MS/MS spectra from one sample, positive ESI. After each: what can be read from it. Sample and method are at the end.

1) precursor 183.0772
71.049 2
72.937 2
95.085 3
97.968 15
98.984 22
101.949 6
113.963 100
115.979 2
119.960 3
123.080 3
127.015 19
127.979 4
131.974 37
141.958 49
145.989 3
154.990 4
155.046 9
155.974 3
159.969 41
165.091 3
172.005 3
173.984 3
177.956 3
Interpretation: Ion formula probably C6H16O4P+. Much of the strong signal is not assigned to this ion. It comes off at 11.6 min.

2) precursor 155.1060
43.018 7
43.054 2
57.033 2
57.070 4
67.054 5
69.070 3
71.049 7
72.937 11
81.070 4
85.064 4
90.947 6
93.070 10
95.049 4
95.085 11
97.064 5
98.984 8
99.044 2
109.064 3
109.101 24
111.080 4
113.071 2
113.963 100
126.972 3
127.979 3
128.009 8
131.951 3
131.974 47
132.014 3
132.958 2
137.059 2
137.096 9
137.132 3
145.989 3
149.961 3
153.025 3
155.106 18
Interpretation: Ion C9H15O2+, likely [M+H]+ of C9H14O2; structure open. Much of the strong signal is not assigned to this ion. It comes off at 11.6 min.

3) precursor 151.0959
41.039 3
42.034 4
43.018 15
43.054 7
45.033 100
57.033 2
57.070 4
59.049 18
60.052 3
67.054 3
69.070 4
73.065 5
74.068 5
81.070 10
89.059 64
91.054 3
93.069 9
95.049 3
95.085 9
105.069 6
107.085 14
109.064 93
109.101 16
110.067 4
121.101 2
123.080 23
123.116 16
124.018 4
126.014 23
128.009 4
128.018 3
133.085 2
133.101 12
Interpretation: Ion C6H15O4+, likely [M+H]+ of C6H14O4; structure open. It comes off at 11.6 min.

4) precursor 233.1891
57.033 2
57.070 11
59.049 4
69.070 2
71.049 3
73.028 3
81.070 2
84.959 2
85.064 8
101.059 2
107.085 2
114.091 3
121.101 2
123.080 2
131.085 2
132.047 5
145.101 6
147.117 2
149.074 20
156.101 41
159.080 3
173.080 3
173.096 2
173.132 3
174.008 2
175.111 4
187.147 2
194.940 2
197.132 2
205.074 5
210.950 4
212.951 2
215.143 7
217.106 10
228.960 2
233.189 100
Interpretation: Ion formula probably C16H25O+. This scan alone may not settle the call. It comes off at 11.6 min.

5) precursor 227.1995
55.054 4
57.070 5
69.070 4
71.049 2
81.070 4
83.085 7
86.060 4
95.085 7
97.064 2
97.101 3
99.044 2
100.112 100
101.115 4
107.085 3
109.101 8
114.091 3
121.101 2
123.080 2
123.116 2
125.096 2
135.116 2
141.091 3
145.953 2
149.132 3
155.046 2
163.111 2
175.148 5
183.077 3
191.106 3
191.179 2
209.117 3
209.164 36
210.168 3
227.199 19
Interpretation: The ion is C14H27O2+. This scan alone may not settle the call. Much of the strong signal is not assigned to this ion. It comes off at 11.6 min.

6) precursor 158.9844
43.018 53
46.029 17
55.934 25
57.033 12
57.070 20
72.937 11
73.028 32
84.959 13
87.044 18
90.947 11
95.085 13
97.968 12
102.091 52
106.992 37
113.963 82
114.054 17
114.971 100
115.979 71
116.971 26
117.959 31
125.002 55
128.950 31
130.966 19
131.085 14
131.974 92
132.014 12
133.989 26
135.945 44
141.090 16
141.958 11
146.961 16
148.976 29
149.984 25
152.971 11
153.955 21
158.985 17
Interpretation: Probably not a sample metabolite as such: iron adduct ion, FeC3H7N2O2+. It comes off at 11.6 min.

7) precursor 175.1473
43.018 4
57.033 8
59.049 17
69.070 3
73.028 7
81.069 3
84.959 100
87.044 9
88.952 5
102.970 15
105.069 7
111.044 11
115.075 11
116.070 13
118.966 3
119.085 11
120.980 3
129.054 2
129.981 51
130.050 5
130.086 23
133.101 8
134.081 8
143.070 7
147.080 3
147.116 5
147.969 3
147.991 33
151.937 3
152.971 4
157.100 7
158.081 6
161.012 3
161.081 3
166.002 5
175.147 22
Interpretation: Ion formula probably C13H19+. This spectrum alone may not be enough to confirm it. Much of the strong signal is not assigned to this ion. It comes off at 11.6 min.

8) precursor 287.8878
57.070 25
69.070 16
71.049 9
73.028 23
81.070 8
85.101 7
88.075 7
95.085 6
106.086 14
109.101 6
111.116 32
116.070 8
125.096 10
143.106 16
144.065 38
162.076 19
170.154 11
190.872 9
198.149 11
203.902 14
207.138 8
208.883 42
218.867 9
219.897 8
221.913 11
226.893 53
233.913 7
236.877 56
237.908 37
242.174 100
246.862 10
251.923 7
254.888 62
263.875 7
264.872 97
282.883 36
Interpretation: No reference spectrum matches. No formula scored well. Fragments with one fitting formula: 85.101 C6H13+, 81.070 C6H9+, 73.028 C3H5O2+, 71.049 C4H7O+, 69.070 C5H9+, 57.070 C4H9+. It comes off at 11.6 min.

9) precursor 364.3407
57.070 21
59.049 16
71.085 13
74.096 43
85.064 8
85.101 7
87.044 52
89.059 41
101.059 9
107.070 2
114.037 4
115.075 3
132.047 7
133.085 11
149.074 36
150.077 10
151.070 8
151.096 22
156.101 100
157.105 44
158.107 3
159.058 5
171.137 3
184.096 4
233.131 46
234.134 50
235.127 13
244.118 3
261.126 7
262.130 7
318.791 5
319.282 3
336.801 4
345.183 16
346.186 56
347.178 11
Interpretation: Ion formula probably C20H46NO4+. This scan alone may not settle the call. It comes off at 11.7 min.

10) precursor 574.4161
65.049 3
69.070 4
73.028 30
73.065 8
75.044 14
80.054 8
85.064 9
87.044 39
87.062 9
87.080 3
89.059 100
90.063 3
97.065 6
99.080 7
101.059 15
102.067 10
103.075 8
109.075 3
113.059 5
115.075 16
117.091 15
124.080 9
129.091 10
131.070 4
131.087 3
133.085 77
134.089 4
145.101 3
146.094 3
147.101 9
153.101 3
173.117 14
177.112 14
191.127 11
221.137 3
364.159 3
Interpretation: Ion C27H60NO11+, likely [M+NH4]+ of C27H56O11; structure open. Class: Organooxygen compounds. It comes off at 11.7 min.
Peak assignments: 191.127 C9H19O4+; 177.112 C8H17O4+; 173.117 C9H17O3+; 147.101 C7H15O3+; 131.070 C6H11O3+; 129.091 C7H13O2+; 117.091 C6H13O2+; 115.075 C6H11O2+; 113.059 C6H9O2+; 103.075 C5H11O2+; 101.059 C5H9O2+; 99.080 C6H11O+; 97.065 C6H9O+; 89.059 C4H9O2+; 87.044 C4H7O2+; 85.064 C5H9O+; 75.044 C3H7O2+; 73.065 C4H9O+; 73.028 C3H5O2+

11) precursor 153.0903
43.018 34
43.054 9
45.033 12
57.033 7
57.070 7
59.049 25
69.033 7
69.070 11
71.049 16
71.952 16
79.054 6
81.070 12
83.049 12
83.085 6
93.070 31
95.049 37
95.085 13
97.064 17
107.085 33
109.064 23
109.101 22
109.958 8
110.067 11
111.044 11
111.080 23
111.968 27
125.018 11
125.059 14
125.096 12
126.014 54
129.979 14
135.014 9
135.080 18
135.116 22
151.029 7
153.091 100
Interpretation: Ion C9H13O2+, likely [M+H]+ of C9H12O2; structure open. It comes off at 11.7 min.
Peak assignments: 153.091 C9H13O2+ (precursor); 135.080 C9H11O+ loss of H2O; 125.096 C8H13O+ loss of CO; 125.059 C7H9O2+ loss of C2H4; 111.080 C7H11O+ loss of C2H2O; 111.044 C6H7O2+ loss of C3H6; 109.101 C8H13+ loss of CO2; 109.064 C7H9O+ loss of C2H4O; 107.085 C8H11+ loss of CH2O2; 97.064 C6H9O+ loss of C3H4O; 95.085 C7H11+ loss of C2H2O2; 95.049 C6H7O+ loss of C3H6O; 93.070 C7H9+ loss of C2H4O2; 83.085 C6H11+ loss of C3H2O2; 83.049 C5H7O+ loss of C4H6O; 81.070 C6H9+ loss of C3H4O2; 79.054 C6H7+ loss of C3H6O2; 71.049 C4H7O+ loss of C5H6O; 69.070 C5H9+ loss of C4H4O2; 69.033 C4H5O+ loss of C5H8O; 59.049 C3H7O+ loss of C6H6O; 57.070 C4H9+ loss of C5H4O2; 57.033 C3H5O+ loss of C6H8O; 45.033 C2H5O+; 43.054 C3H7+; 43.018 C2H3O+

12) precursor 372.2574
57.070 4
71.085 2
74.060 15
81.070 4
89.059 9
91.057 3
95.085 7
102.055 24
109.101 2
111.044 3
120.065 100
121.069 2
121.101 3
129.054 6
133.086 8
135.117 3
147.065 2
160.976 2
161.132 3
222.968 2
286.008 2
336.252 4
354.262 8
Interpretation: Ion formula probably C16H38NO8+. Another ion of the same compound would help confirm this. It comes off at 11.7 min.
Peak assignments: 129.054 C6H9O3+; 120.065 C4H10NO3+; 102.055 C4H8NO2+; 95.085 C7H11+; 89.059 C4H9O2+; 74.060 C3H8NO+

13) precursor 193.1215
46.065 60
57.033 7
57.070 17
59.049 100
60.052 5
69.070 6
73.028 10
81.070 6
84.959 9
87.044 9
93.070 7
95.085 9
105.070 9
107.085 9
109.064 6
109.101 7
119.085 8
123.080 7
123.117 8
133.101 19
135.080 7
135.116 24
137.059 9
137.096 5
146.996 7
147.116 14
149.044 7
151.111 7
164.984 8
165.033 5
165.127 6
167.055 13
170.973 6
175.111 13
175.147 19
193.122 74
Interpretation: Ion C12H17O2+, likely [M+H]+ of C12H16O2; structure open. It comes off at 11.7 min.
Peak assignments: 193.122 C12H17O2+ (precursor); 175.111 C12H15O+ loss of H2O; 165.127 C11H17O+ loss of CO; 151.111 C10H15O+ loss of C2H2O; 147.116 C11H15+ loss of CH2O2; 137.096 C9H13O+ loss of C3H4O; 137.059 C8H9O2+ loss of C4H8; 135.116 C10H15+ loss of C2H2O2; 135.080 C9H11O+ loss of C3H6O; 123.117 C9H15+ loss of C3H2O2; 123.080 C8H11O+ loss of C4H6O; 119.085 C9H11+ loss of C3H6O2; 109.101 C8H13+ loss of C4H4O2; 109.064 C7H9O+ loss of C5H8O; 107.085 C8H11+ loss of C4H6O2; 105.070 C8H9+ loss of C4H8O2; 95.085 C7H11+ loss of C5H6O2; 93.070 C7H9+; 87.044 C4H7O2+; 81.070 C6H9+; 73.028 C3H5O2+; 69.070 C5H9+; 59.049 C3H7O+; 57.070 C4H9+; 57.033 C3H5O+

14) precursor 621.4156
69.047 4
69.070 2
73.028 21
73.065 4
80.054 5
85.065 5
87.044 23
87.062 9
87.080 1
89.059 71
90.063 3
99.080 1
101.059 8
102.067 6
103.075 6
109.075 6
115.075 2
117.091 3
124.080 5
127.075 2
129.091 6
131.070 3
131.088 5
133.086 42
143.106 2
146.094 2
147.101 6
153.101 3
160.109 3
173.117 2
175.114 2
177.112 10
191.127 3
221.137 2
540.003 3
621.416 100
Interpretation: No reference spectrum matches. Ranked ion formulas (unconfirmed): C30H62NaO11+, score 0.10. Fragments with one fitting formula: 147.101 C7H15O3+, 129.091 C7H13O2+, 103.075 C5H11O2+, 101.059 C5H9O2+, 89.059 C4H9O2+, 87.044 C4H7O2+, 85.065 C5H9O+, 73.065 C4H9O+, 73.028 C3H5O2+. Possible markers: 89.059 (polyethylene glycol unit). It comes off at 11.7 min.

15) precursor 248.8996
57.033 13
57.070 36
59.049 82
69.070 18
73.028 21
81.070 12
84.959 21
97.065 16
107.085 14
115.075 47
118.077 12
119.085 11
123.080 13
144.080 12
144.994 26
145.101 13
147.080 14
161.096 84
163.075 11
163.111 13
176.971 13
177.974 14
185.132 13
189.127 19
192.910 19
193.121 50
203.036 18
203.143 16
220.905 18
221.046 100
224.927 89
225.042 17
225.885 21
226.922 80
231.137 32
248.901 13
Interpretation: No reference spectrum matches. No formula scored well. Neutral losses: CO to 220.905. It comes off at 11.7 min.

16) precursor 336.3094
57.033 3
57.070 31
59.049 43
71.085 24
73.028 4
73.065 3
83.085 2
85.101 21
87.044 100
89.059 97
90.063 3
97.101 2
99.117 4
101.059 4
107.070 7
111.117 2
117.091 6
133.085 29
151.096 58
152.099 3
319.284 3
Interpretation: [M+NH4]+ of C18H38O4; a weak lead is Triethylene Glycol Monododecyl Ether, CCCCCCCCCCCCOCCOCCOCCO or something close to it. Class: Organooxygen compounds. It comes off at 11.7 min.
Possible structures for C18H38O4 [M+NH4]+ (probability): Triethylene Glycol Monododecyl Ether, CCCCCCCCCCCCOCCOCCOCCO (50%); something else (50%)
Peak assignments: 151.096 C6H15O4+; 117.091 C6H13O2+; 107.070 C4H11O3+; 87.044 C4H7O2+; 85.101 C6H13+; 73.028 C3H5O2+; 71.085 C5H11+; 59.049 C3H7O+; 57.070 C4H9+

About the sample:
Organism or sample type: Archangium primigenium
Acquired on: Orbitrap Fusion
Method: Orbitrap Fusion
Title: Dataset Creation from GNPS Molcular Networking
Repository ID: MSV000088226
